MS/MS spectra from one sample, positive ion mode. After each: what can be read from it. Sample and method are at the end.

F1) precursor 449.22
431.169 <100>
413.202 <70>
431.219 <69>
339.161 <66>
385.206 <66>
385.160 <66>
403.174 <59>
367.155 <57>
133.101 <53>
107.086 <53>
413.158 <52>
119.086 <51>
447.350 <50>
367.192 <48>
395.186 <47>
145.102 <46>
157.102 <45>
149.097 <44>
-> By mass alone: 157.102 C12H13+, 149.097 C10H13O+, 133.101 C10H13+, 119.086 C9H11+, 107.086 C8H11+. It comes off at 6.4 min.

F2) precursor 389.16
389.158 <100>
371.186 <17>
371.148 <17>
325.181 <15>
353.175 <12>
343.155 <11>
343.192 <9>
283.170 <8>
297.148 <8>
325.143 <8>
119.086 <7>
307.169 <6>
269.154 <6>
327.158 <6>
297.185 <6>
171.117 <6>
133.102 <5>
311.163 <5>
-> By mass alone: 171.117 C13H15+, 133.102 C10H13+, 119.086 C9H11+. It comes off at 6.4 min.

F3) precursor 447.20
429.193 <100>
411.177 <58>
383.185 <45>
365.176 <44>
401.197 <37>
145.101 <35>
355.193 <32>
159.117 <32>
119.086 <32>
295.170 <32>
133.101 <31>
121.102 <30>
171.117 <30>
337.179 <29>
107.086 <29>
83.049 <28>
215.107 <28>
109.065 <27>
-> By mass alone: 171.117 C13H15+, 159.117 C12H15+, 133.101 C10H13+, 121.102 C9H13+, 119.086 C9H11+, 109.065 C7H9O+, 107.086 C8H11+, 83.049 C5H7O+. It comes off at 6.4 min.

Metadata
Source given for the study: environmental samples
Acquired on: Q Exactive
Study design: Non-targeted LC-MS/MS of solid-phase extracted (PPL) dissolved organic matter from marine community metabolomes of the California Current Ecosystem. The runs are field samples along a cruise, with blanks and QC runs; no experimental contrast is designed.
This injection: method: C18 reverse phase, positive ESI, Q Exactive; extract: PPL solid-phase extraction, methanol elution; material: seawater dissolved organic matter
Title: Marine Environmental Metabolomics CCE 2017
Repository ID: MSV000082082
